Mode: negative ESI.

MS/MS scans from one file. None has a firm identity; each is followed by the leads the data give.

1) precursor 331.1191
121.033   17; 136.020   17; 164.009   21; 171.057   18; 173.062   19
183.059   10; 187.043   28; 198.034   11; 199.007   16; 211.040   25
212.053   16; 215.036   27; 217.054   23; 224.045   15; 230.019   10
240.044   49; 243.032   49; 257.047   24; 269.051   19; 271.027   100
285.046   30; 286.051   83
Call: Likely formula C18H20O6 ([M-H]-, ion C18H19O6-). Much of the strong signal is not assigned to this ion.

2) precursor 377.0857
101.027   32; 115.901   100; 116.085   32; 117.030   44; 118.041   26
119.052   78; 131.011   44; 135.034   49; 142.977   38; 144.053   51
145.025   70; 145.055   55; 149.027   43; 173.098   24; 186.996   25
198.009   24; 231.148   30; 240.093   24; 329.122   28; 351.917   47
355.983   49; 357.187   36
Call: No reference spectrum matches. No formula scored well. By mass alone: 118.041 C6H4N3-.

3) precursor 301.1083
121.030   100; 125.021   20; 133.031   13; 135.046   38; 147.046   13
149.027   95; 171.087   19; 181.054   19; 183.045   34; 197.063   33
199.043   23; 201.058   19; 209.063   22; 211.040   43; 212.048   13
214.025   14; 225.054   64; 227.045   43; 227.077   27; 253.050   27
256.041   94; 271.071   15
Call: Best ion formula, uncertain: C17H17O5-.

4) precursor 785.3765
271.025   7; 299.021   46; 314.044   100 = C16H10O7-•; 609.151   4
Call: Best ion formula, uncertain: C42H57O14-. Confidence 0.71.

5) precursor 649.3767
255.031   18; 283.025   100; 298.049   54 = C16H10O6-•
Call: Best ion formula, uncertain: C39H53O8-. Confidence 0.57.

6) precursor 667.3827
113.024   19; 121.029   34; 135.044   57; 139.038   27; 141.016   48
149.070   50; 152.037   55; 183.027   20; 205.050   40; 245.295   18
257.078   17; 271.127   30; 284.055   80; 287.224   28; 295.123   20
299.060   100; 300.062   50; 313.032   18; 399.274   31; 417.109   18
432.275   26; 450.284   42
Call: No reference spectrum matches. No formula scored well. By mass alone: 113.024 C5H5O3-. Often a marker: 113.024 (hexuronic acid or hexose fragment); isomers are possible.

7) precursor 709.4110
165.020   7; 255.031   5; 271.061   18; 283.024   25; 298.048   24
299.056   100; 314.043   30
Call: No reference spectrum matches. Candidate ion formulas, none certain: C45H57O7- (score 0.38, explains 95%).

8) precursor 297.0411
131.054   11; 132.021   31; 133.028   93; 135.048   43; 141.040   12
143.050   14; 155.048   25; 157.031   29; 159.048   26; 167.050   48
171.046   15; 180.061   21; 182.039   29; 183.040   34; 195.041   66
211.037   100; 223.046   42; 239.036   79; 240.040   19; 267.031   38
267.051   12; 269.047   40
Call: Likely formula C16H10O6 ([M-H]-, ion C16H9O6-).

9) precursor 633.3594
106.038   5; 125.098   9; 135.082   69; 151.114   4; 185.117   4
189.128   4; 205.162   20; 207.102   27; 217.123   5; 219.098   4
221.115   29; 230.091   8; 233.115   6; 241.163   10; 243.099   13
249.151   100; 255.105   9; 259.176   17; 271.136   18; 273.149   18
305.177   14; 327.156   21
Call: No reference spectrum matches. Candidate ion formulas, none certain: C34H53N2O7S- (score 0.10, explains 92%). By mass alone: 135.082 C9H11O-, 125.098 C8H13O-.

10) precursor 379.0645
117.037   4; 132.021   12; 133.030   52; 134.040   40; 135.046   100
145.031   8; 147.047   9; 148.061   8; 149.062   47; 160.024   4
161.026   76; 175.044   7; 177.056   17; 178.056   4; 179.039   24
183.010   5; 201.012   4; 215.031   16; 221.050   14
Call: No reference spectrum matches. Candidate ion formulas, none certain: C16H16ClN4O3S- (score 0.15, explains 98%).

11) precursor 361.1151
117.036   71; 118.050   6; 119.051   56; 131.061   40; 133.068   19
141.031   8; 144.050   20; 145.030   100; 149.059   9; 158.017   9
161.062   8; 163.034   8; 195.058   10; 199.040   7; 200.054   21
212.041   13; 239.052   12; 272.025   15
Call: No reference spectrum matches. No formula scored well. By mass alone: 131.061 C8H7N2-, 118.050 C4H8NO3-.

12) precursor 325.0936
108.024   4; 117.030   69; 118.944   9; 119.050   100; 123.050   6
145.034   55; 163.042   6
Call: Likely formula C15H18O8 ([M-H]-, ion C15H17O8-). Much of the strong signal is not assigned to this ion.

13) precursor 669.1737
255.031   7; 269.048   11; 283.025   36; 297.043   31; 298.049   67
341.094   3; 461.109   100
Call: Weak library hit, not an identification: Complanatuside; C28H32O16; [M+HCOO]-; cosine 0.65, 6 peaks. No formula scored well.

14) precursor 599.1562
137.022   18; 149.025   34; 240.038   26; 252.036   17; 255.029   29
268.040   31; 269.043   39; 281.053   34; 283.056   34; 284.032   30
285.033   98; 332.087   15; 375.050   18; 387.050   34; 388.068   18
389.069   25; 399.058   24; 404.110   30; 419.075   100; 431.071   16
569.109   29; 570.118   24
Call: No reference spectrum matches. Candidate ion formulas, none certain: C25H31N2O13S- (score 0.11, explains 96%).

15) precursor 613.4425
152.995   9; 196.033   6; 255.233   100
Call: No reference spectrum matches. Candidate ion formulas, none certain: C31H66O9P- (score 0.09, explains 100%).

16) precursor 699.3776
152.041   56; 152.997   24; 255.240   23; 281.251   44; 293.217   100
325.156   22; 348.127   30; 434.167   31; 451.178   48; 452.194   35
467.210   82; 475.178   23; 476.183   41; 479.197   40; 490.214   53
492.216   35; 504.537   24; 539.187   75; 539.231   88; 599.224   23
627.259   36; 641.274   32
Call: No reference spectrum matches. Candidate ion formulas, none certain: C43H50F3N2O3- (score 0.83, explains 77%). Top candidate: [M-H]- of C43H51F3N2O3. If C43H50F3N2O3-: main product ions: 539.231 C34H30F3N2O-, 476.183 C29H25F3NO2-, 325.156 C19H21N2O3-.

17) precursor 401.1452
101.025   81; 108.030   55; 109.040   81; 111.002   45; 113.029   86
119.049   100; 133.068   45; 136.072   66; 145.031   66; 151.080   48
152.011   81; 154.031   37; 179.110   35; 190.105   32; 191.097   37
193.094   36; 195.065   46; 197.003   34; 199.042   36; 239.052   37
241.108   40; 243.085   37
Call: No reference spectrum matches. No formula scored well. By mass alone: 109.040 C5H5N2O-, 101.025 C4H5O3-.

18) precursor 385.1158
121.030   59 = C7H5O2-; 134.039   30; 149.024   100 = C8H5O3-; 160.023   4; 163.038   12
164.043   33; 193.014   48 = C9H5O5- (loss of C8H16O5); 208.035   12
Call: Likely formula C17H22O10 ([M-H]-, ion C17H21O10-). Confidence 0.84.
Possible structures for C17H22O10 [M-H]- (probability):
  Sinapic acid O-glucoside, COc1cc(C=CC(=O)O)cc(OC)c1OC1OC(CO)C(O)C(O)C1O, p=0.17
  Sinapoylhexoside, COc1cc(C=CC(=O)OC2OC(CO)C(O)C(O)C2O)cc(OC)c1O, p=0.10
  COc1cc(C=CC(=O)OC(C(O)C=O)C(O)C(O)CO)cc(OC)c1O, p=0.07
  COc1cc(C=CC(=O)O)c(OC2OC(CO)C(O)C(O)C2O)cc1OC, p=0.05
  not listed, p=0.61

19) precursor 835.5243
112.988   90 = C4HO4-; 114.932   14; 116.925   99; 125.031   7; 152.998   25
164.997   7; 171.105   10; 224.222   7; 225.009   12; 239.092   7 = C12H15O5-
241.019   29 = C6H9O10-; 244.989   6; 255.233   100 = C16H31O2-; 265.277   6; 271.033   5
275.197   19; 277.224   10; 279.235   12; 281.249   56 = C18H33O2-; 293.217   12
663.515   5; 790.586   13
Call: Best ion formula, uncertain: C46H75O13-. Confidence 0.77.

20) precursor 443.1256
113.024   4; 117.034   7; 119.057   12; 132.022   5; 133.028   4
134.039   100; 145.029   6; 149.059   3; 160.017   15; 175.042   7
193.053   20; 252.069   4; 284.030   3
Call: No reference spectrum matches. Candidate ion formulas, none certain: C17H23N4O8S- (score 0.19, explains 100%).

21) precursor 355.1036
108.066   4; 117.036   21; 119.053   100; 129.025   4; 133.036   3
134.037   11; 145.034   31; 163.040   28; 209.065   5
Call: Likely formula C16H20O9 ([M-H]-, ion C16H19O9-). Much of the strong signal is not assigned to this ion.

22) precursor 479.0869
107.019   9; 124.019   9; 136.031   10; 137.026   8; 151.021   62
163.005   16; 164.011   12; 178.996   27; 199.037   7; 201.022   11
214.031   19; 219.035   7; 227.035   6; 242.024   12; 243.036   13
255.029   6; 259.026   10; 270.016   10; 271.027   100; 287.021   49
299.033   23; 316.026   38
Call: The ion is C21H19O13-.
